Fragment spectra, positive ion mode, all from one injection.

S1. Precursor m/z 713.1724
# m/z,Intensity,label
121.029,3,
285.076,100,C16H13O5+
461.107,13,C22H21O11+
Annotation: Best ion formula, uncertain: C34H33O17+. Confidence 0.86. Eluted at 5.7 min.

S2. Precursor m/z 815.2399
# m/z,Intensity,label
127.040,3,
175.039,7,C10H7O3+
207.065,100,C11H11O4+
285.075,44,C16H13O5+
351.105,8,
369.118,16,C17H21O9+
Annotation: Tentatively Spinosin 6'''-(E)-sinapoyl ester, COc1cc(C=CC(=O)OCC2OC(OC3C(c4c(OC)cc5oc(-c6ccc(O)cc6)cc(=O)c5c4O)OC(CO)C(O)C3O)C(O)C(O)C2O)cc(OC)c1O or a related isomer (C39H42O19, [M+H]+). Confidence 0.50. Eluted at 5.2 min.
Chance of each structure for C39H42O19 [M+H]+: Spinosin 6'''-(E)-sinapoyl ester, COc1cc(C=CC(=O)OCC2OC(OC3C(c4c(OC)cc5oc(-c6ccc(O)cc6)cc(=O)c5c4O)OC(CO)C(O)C3O)C(O)C(O)C2O)cc(OC)c1O: 34%; something else: 66%

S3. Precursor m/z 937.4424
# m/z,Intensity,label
116.849,5,
224.910,6,
433.132,80,C16H26NaO12+
457.782,7,
617.147,6,
747.078,9,
794.444,7,
937.443,100,C45H70NaO19+ precursor
Annotation: Best ion formula, uncertain: C45H70NaO19+. Confidence 0.51. Eluted at 6.0 min.

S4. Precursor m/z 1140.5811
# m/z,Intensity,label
85.029,27,C4H5O2+
97.029,16,C5H5O2+
115.039,12,C5H7O3+
127.039,19,C6H7O3+
133.050,22,C5H9O4+
145.050,43,C6H9O4+
163.060,24,C6H11O5+
175.149,8,C13H19+
177.055,7,C10H9O3+
177.163,11,C13H21+
187.148,19,C14H19+
189.164,12,C14H21+
199.148,9,C15H19+
201.163,10,
203.179,14,C15H23+
217.158,15,C15H21O+
235.169,27,C15H23O2+
237.164,10,C18H21+
247.169,10,C16H23O2+
259.082,15,C11H15O7+
271.170,8,C18H23O2+
295.102,23,C11H19O9+
325.112,14,
387.305,14,C29H39+
393.314,10,
405.315,61,C29H41O+
407.331,11,C29H43O+
421.309,23,
423.325,30,C29H43O2+
425.342,14,C29H45O2+
433.310,36,C30H41O2+
439.323,13,C29H43O3+
441.336,9,C29H45O3+
451.320,93,C30H43O3+
469.331,100,C30H45O4+
487.343,18,C30H47O5+
Annotation: Likely formula C53H86O25 ([M+NH4]+, ion C53H90NO25+). Confidence 0.83. Eluted at 5.3 min.
Chance of each structure for C53H86O25 [M+NH4]+: CC1(C)CCC2(C(=O)OC3OC(CO)C(O)C(O)C3O)CCC3(C)C(=CCC4C5(C)CC(O)C(OC6OC(COC7OC(CO)C(O)C(O)C7O)C(O)C(O)C6OC6OCC(O)C(O)C6O)C(C)(CO)C5C(O)CC43C)C2C1: 38%; something else: 62%

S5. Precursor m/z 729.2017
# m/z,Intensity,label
121.029,100,C7H5O2+
127.039,6,C6H7O3+
265.071,5,C13H13O6+
283.081,13,C13H15O7+
285.076,41,C16H13O5+
Annotation: Best ion formula, uncertain: C35H37O17+. A better scan would help confirm this. Confidence 0.89. Eluted at 5.3 min.

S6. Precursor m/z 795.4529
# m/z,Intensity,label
71.050,31,C4H7O+
83.050,17,C5H7O+
85.029,100,C4H5O2+
97.028,9,C5H5O2+
111.044,14,C6H7O2+
119.086,8,C9H11+
127.039,19,C6H7O3+
129.055,57,C6H9O3+
145.049,19,C6H9O4+
147.065,38,C6H11O4+
159.117,10,C12H15+
173.132,14,C13H17+
175.148,10,C13H19+
177.164,13,C13H21+
187.148,22,C14H19+
189.164,17,C14H21+
199.148,10,C15H19+
201.164,16,C15H21+
203.179,17,C15H23+
217.160,18,C15H21O+
235.170,36,C15H23O2+
237.163,9,
247.169,11,C16H23O2+
285.186,9,C19H25O2+
309.118,13,C12H21O9+
387.305,13,C29H39+
393.315,11,C28H41O+
405.315,59,C29H41O+
407.332,10,C29H43O+
421.311,15,C29H41O2+
423.325,25,
425.341,11,C29H45O2+
433.311,28,C30H41O2+
439.322,13,C29H43O3+
451.321,57,C30H43O3+
469.330,56,C30H45O4+
Annotation: Likely formula C42H66O14 ([M+H]+, ion C42H67O14+). Confidence 0.90. Eluted at 4.9 min.

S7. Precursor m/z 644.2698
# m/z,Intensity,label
105.034,100,C7H5O+
127.039,5,C6H7O3+
173.096,6,C12H13O+
199.112,22,C14H15O+
241.122,12,C16H17O2+
297.148,9,C19H21O3+
303.138,15,C21H19O2+
325.143,11,C20H21O4+
343.154,4,C20H23O5+
385.164,5,C20H26NaO6+
445.186,12,
567.222,17,
Annotation: Best ion formula, uncertain: C31H43NNaO12+. Another ion of the same compound would help confirm this. Confidence 0.73. Eluted at 7.6 min.

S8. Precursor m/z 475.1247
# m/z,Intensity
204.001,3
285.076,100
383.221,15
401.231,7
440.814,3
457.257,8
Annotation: Tentative formulas, best first: C23H23O11+ (32% of fragment height). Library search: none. Eluted at 6.4 min.

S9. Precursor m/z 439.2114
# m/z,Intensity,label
105.034,100,C7H5O+
165.091,10,C10H13O2+
177.164,5,C13H21+
203.143,6,C14H19O+
203.180,5,C15H23+
299.164,11,
393.314,12,
Annotation: Best ion formula, uncertain: C26H31O6+. Confidence 0.79. Eluted at 5.3 min.

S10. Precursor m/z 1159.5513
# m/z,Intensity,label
493.152,23,C18H30NaO14+
493.221,1,
689.386,23,C36H58NaO11+
689.502,1,C41H69O8+
772.993,1,
1159.550,100,C54H88NaO25+ precursor
Annotation: Best ion formula, uncertain: C54H88NaO25+. Confidence 0.61. Eluted at 4.9 min.
Chance of each structure for C54H88O25 [M+Na]+: COC1CC(OC2CCC3(C)C(=CCC4C3CCC3(C)C4CC(O)C3C(C)OC3OC(C)C(O)C(O)C3OC3OC(COC4OC(CO)C(O)C(O)C4O)C(O)C(O)C3O)C2)OC(C)C1OC1OC(C)C(O)C(O)C1OC(C)=O: 11%; CC1(C)CCC2(C(=O)OC3OC(COC4OC(CO)C(O)C(O)C4O)C(O)C(O)C3O)CCC3(C)C(=CCC4C5(C)CC(O)C(OC6OC(CO)C(O)C(OC7OC(CO)C(O)C(O)C7O)C6O)C(C)(CO)C5CCC43C)C2C1: 4%; CC1OC(OC2C(OC3C(O)C(C(=O)O)OC(OC4CCC5(C)C(CCC6(C)C5CC=C5C7CC(C)(C)C(O)C(O)C7(CO)C(O)CC56C)C4(C)C)C3OC3OC(CO)C(O)C(O)C3O)OC(CO)C(O)C2O)C(O)C(O)C1O: 4%; CC1(C)CCC2(C(=O)OC3OC(CO)C(O)C(O)C3O)CCC3(C)C(=CCC4C5(C)CC(O)C(OC6OC(CO)C(O)C(OC7OC(CO)C(O)C(OC8OC(CO)C(O)C(O)C8O)C7O)C6O)C(C)(CO)C5CCC43C)C2C1: 4%; something else: 77%

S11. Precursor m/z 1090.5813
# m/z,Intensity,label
83.050,10,C5H7O+
85.029,49,C4H5O2+
97.029,43,C5H5O2+
111.044,100,C6H7O2+
115.039,12,C5H7O3+
129.054,39,C6H9O3+
147.065,16,C6H11O4+
163.148,7,C12H19+
177.164,6,C13H21+
187.148,6,C14H19+
189.162,5,
209.154,5,C13H21O2+
213.164,7,C16H21+
215.179,5,C16H23+
225.075,22,
235.169,12,C15H23O2+
239.092,27,C12H15O5+
243.086,9,C11H15O6+
251.164,15,
257.102,14,C12H17O6+
261.185,7,C17H25O2+
275.113,12,C12H19O7+
279.108,8,C11H19O8+
293.123,24,C12H21O8+
297.887,5,
405.319,6,
423.326,71,C29H43O2+
425.342,14,C29H45O2+
441.337,25,C29H45O3+
443.354,9,C29H47O3+
451.319,20,
469.331,40,C30H45O4+
487.344,40,C30H47O5+
579.371,7,
597.374,15,
597.463,5,
Annotation: Likely formula C53H84O22 ([M+NH4]+, ion C53H88NO22+). Confidence 0.84. Eluted at 5.7 min.

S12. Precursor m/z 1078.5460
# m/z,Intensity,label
83.050,10,C5H7O+
85.029,22,C4H5O2+
93.037,4,
97.029,41,C5H5O2+
111.044,30,C6H7O2+
115.039,19,C5H7O3+
129.055,16,C6H9O3+
147.065,10,C6H11O4+
173.134,5,
189.126,5,
201.164,11,C15H21+
211.061,10,C10H11O5+
225.076,26,C11H13O5+
235.171,10,C15H23O2+
243.085,20,
247.169,12,C16H23O2+
249.147,5,
253.143,7,C14H21O4+
261.098,9,C11H17O7+
261.184,6,
279.107,22,C11H19O8+
377.054,6,
391.297,9,
393.317,7,C28H41O+
409.310,17,C28H41O2+
419.294,30,C29H39O2+
421.310,8,C29H41O2+
435.708,6,
437.304,67,
455.316,100,C29H43O4+
465.301,29,C30H41O4+
483.310,41,C30H43O5+
501.320,68,C30H45O6+
565.354,12,
Annotation: Likely formula C51H80O23 ([M+NH4]+, ion C51H84NO23+). A better scan would help confirm this. Confidence 0.72. Eluted at 5.8 min.

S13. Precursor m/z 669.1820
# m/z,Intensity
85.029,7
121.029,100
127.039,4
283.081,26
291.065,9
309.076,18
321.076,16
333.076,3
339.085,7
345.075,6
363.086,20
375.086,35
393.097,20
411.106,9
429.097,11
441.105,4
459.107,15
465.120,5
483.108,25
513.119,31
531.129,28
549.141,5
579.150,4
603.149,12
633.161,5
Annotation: Low-mass fragments fit 85.029 C4H5O2+. Tentative formulas, best first: C31H34NaO15+ (100% of fragment height). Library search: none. Eluted at 4.9 min.

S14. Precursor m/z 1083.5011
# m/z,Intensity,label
75.004,2,
112.859,2,
132.087,2,
216.875,2,
336.262,2,
433.131,39,C16H26NaO12+
553.815,2,
655.348,2,
673.356,13,C35H54NaO11+
881.018,3,
1083.499,100,C51H80NaO23+ precursor
Annotation: Likely formula C51H80O23 ([M+Na]+, ion C51H80NaO23+). Another ion of the same compound would help confirm this. Confidence 0.86. Eluted at 5.8 min.

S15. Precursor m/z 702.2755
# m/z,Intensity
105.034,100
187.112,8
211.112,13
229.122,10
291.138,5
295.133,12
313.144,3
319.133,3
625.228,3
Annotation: Tentative formulas, best first: C35H44NO14+ (91% of fragment height); C33H45NNaO14+ (97% of fragment height). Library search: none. Eluted at 7.6 min.

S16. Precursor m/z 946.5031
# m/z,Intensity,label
73.029,7,C3H5O2+
83.050,7,C5H7O+
85.029,22,C4H5O2+
97.029,28,C5H5O2+
111.044,25,C6H7O2+
115.039,26,C5H7O3+
125.831,6,
129.055,22,C6H9O3+
139.039,6,C7H7O3+
147.066,10,C6H11O4+
163.149,7,C12H19+
187.148,7,C14H19+
201.163,9,
221.153,6,
225.076,25,C11H13O5+
235.168,7,
239.129,8,C13H19O4+
243.087,17,C11H15O6+
247.169,6,C16H23O2+
249.150,8,
261.096,7,
279.107,18,C11H19O8+
295.883,5,
376.027,6,
391.301,16,C28H39O+
393.316,11,C28H41O+
409.310,17,C28H41O2+
419.296,20,C29H39O2+
421.309,7,
437.306,54,C29H41O3+
455.315,100,C29H43O4+
465.302,15,C30H41O4+
483.310,33,
501.320,45,
543.363,6,
Annotation: Best ion formula, uncertain: C46H76NO19+. Confidence 0.59. Eluted at 6.1 min.

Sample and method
Sample origin: Holmskioldia sanguinea
Mass spectrometer: Orbitrap Fusion
This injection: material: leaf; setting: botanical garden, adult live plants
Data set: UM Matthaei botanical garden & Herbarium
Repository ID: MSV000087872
